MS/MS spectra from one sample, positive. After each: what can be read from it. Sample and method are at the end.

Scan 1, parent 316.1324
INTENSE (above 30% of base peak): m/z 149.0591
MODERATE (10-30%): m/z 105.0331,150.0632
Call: Tentative formulas, best first: C13H22N3O4S+, score 0.14. RT 3.4 min.

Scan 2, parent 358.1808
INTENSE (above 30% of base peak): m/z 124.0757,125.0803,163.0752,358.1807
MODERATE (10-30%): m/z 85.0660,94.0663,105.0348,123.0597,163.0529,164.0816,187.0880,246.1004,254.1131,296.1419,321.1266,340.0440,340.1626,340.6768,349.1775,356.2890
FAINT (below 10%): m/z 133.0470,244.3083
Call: Low-mass fragments fit 94.0663 C6H8N+, 85.0660 C5H9O+. RT 3.4 min.

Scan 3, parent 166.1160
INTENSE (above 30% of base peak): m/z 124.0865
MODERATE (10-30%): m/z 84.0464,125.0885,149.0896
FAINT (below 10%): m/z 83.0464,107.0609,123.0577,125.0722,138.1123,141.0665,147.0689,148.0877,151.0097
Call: Tentative composition C8H13N4+. The selected precursor is its M+1 isotope peak. RT 7.8 min.

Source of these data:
Organism or sample type: Homo sapiens
Acquired on: impact
Preparation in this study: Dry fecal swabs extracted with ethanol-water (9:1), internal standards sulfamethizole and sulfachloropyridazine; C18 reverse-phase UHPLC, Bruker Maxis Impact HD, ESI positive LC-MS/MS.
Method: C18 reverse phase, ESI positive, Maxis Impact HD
Material: feces
Clinical group: healthy
Extract: ethanol-water (9:1)
Time: day 24
Project: Malawi Legume Study
